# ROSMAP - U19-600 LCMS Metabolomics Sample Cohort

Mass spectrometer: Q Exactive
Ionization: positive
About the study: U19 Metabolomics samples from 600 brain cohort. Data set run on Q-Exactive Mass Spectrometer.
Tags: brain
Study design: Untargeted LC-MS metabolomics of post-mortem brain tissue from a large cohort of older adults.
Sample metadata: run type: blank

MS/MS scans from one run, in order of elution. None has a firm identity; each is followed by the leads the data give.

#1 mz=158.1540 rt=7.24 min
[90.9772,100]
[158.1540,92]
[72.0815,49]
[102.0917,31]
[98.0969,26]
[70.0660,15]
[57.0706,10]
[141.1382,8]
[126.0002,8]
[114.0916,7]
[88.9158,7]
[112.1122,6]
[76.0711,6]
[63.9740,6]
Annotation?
Likely formula C9H19NO ([M+H]+, ion C9H20NO+).
Peak assignments: m/z 57.0706 C4H9+; m/z 70.0660 C4H8N+ (loss of C5H12O); m/z 72.0815 C4H10N+ (loss of C5H10O); m/z 98.0969 C6H12N+ (loss of C3H8O); m/z 102.0917 C5H12NO+ (loss of C4H8); m/z 112.1122 C7H14N+ (loss of C2H6O); m/z 114.0916 C6H12NO+ (loss of C3H8); m/z 158.1540 C9H20NO+ precursor

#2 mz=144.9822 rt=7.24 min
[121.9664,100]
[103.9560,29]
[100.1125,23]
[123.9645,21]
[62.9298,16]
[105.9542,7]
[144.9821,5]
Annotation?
Reads as inorganic or metal-containing ion.

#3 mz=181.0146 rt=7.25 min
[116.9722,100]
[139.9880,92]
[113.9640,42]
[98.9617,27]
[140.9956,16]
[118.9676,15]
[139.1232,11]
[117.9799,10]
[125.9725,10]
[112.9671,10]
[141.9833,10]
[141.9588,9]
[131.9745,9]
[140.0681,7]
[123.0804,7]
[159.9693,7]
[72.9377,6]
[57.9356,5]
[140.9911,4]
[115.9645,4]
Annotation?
Reads as inorganic or metal-containing ion.

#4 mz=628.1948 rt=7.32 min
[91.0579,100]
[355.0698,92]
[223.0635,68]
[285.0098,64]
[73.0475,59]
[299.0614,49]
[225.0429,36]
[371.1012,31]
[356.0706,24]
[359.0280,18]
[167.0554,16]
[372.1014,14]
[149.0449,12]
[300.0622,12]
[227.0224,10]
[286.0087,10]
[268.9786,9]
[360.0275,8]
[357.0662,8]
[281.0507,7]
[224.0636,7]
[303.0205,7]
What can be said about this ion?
Reads as siloxane background ion.

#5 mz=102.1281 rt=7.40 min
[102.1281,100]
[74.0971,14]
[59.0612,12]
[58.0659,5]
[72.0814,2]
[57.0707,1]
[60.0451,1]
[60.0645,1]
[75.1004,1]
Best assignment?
Likely Triethylamine, CCN(CC)CC (C6H15N, [M+H]+). Class: Organonitrogen compounds.
Peak assignments: m/z 57.0707 C4H9+ (loss of C2H7N); m/z 58.0659 C3H8N+ (loss of C3H8); m/z 72.0814 C4H10N+ (loss of C2H6); m/z 74.0971 C4H12N+ (loss of C2H4); m/z 102.1281 C6H16N+ precursor
Chance of each structure for C6H15N [M+H]+: Triethylamine, CCN(CC)CC: 0.80; not listed: 0.20

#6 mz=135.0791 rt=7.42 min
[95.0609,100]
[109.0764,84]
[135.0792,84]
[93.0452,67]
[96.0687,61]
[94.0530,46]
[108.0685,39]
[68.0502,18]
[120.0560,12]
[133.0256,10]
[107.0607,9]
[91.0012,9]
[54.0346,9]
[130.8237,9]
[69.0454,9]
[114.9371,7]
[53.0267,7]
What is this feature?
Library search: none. Formula: undetermined. Neutral losses: HCN to 108.0685.

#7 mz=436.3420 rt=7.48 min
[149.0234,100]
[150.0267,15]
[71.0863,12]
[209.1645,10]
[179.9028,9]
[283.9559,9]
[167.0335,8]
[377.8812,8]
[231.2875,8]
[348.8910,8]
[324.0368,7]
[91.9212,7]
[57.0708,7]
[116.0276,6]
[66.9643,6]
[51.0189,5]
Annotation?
Likely formula C26H42O4 ([M+NH4]+, ion C26H46NO4+). Class: Benzene and substituted derivatives. A better scan would help confirm this.
Peak assignments: m/z 57.0708 C4H9+; m/z 71.0863 C5H11+; m/z 149.0234 C8H5O3+; m/z 167.0335 C8H7O4+
Chance of each structure for C26H42O4 [M+NH4]+: Dinonyl phthalate, CCCCCCCCCOC(=O)c1ccccc1C(=O)OCCCCCCCCC: 0.10; Octyl decyl phthalate, CCCCCCCCCCOC(=O)c1ccccc1C(=O)OCCCCCCCC: 0.05; 1-O-heptyl 2-O-undecyl benzene-1,2-dicarboxylate, CCCCCCCCCCCOC(=O)c1ccccc1C(=O)OCCCCCCC: 0.03; bis(2-ethylheptyl) benzene-1,2-dicarboxylate, CCCCCC(CC)COC(=O)c1ccccc1C(=O)OCC(CC)CCCCC: 0.03; not listed: 0.79

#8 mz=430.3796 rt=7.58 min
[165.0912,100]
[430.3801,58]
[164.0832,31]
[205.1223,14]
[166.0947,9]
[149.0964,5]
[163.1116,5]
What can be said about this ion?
Tentative composition C29H49O2+. What was isolated is the M+1 isotope of that ion.

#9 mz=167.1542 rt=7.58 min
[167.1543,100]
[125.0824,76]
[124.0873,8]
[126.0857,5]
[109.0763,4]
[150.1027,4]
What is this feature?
Tentative composition C10H19N2+. A better scan would help confirm this.

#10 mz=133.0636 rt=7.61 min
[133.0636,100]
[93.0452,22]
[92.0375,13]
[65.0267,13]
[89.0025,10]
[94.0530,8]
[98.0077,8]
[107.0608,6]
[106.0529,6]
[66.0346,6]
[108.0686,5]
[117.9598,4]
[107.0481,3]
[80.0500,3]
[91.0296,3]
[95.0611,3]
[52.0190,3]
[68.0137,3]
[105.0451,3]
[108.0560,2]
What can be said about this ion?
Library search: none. Formula: undetermined. Neutral losses: HCN to 106.0529.

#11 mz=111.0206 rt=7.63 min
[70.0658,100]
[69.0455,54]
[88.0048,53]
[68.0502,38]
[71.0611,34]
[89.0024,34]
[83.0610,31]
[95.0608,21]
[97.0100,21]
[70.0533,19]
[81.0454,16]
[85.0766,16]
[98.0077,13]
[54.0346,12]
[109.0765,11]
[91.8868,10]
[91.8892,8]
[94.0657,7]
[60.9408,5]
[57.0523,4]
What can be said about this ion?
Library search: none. Formula: undetermined.

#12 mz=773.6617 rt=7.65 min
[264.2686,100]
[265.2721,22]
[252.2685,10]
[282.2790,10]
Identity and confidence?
Tentatively the lipid HexCer 38:1;O2 (C44H85NO8, [M+NH4]+).
Peak assignments: m/z 252.2685 C17H34N+; m/z 264.2686 C18H34N+; m/z 282.2790 C18H36NO+

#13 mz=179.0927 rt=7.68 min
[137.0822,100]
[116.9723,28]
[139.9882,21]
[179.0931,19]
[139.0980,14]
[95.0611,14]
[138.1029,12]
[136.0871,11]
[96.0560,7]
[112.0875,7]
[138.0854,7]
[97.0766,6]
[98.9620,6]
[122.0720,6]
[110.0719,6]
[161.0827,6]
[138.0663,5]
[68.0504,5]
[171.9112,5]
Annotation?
Likely formula C8H10N4O ([M+H]+, ion C8H11N4O+).
Peak assignments: m/z 68.0504 C4H6N+; m/z 95.0611 C5H7N2+ (loss of C3H4N2O); m/z 96.0560 C4H6N3+ (loss of C4H5NO); m/z 97.0766 C5H9N2+ (loss of C3H2N2O); m/z 110.0719 C5H8N3+ (loss of C3H3NO); m/z 112.0875 C5H10N3+ (loss of C3HNO); m/z 122.0720 C6H8N3+ (loss of C2H3NO); m/z 136.0871 C7H10N3+ (loss of HNCO); m/z 137.0822 C6H9N4+ (loss of C2H2O); m/z 138.0663 C6H8N3O+ (loss of C2H3N); m/z 161.0827 C8H9N4+ (loss of H2O); m/z 179.0931 C8H11N4O+ precursor

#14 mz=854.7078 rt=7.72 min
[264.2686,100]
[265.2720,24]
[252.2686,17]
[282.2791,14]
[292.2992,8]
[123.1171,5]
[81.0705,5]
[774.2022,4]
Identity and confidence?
Tentative composition C50H96NO9+.
Peak assignments: m/z 81.0705 C6H9+; m/z 123.1171 C9H15+; m/z 252.2686 C17H34N+; m/z 264.2686 C18H34N+; m/z 282.2791 C18H36NO+; m/z 292.2992 C20H38N+

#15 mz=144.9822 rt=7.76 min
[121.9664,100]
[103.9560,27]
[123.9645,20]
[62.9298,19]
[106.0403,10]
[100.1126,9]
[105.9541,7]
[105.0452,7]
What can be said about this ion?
Reads as inorganic or metal-containing ion.

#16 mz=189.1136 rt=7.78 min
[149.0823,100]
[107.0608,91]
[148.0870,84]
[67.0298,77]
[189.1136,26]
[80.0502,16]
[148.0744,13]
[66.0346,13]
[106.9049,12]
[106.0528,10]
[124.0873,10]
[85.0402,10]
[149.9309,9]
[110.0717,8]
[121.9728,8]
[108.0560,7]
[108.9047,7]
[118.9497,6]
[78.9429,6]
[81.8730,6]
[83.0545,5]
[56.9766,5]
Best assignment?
Tentative composition C10H13N4+.
Peak assignments: m/z 66.0346 C4H4N+; m/z 67.0298 C3H3N2+; m/z 80.0502 C5H6N+; m/z 106.0528 C6H6N2+•; m/z 107.0608 C6H7N2+ (loss of C4H6N2); m/z 108.0560 C5H6N3+ (loss of C5H7N); m/z 110.0717 C5H8N3+ (loss of C5H5N); m/z 124.0873 C6H10N3+ (loss of C4H3N); m/z 148.0744 C7H8N4+•; m/z 148.0870 C8H10N3+ (loss of C2H3N); m/z 149.0823 C7H9N4+ (loss of C3H4); m/z 189.1136 C10H13N4+ precursor

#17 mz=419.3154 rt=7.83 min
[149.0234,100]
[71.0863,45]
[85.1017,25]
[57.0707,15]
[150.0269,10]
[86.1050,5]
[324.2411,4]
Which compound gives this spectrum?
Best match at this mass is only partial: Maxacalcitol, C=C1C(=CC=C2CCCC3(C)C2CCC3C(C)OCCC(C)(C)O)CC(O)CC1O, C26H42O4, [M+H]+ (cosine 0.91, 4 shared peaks). Candidate ion formulas, none certain: C26H43O4+, score 0.82. The first would be C26H42O4 as [M+H]+. If C26H43O4+: main product ions: 149.0234 C8H5O3+, 85.1017 C6H13+, 71.0863 C5H11+, 57.0707 C4H9+.

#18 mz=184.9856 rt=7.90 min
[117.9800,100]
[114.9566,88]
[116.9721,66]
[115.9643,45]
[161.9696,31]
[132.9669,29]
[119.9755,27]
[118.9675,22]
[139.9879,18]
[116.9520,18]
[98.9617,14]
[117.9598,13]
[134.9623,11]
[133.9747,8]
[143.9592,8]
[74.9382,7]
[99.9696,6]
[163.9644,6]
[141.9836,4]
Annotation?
Reads as inorganic or metal-containing ion.

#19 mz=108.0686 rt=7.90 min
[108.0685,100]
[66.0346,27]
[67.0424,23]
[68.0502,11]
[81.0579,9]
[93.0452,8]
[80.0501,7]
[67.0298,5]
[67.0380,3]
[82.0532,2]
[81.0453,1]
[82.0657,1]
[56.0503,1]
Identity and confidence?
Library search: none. Formula: undetermined. Neutral losses: HCN to 81.0579.

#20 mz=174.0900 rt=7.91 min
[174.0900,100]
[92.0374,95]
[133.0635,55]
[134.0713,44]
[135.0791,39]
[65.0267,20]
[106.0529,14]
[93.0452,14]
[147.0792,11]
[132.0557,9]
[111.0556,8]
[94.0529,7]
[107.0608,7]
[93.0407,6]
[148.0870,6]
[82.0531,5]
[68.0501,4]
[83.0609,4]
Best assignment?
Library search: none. Formula: undetermined. Neutral losses: HCN to 147.0792.

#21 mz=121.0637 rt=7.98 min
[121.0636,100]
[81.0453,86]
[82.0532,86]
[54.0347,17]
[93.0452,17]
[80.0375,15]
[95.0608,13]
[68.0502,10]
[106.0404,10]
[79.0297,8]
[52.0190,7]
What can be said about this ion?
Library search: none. Formula: undetermined.

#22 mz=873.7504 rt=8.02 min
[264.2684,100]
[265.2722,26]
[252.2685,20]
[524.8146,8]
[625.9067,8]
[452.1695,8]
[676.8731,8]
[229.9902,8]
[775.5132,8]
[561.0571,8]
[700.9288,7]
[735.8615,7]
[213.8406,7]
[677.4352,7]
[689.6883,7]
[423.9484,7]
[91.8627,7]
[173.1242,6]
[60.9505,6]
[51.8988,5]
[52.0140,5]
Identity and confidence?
Likely formula C50H97NO9 ([M+NH4]+, ion C50H101N2O9+).
Peak assignments: m/z 252.2685 C17H34N+; m/z 264.2684 C18H34N+
Chance of each structure for C50H100N2O9 [M+H]+: CCCCCCCCCCCCCCCCCCCCCCCCNC(=O)NC(COC1OC(COC)C(O)C(O)C1O)C(O)C(O)CCCCCCCCCCCCCC: 0.17; not listed: 0.83
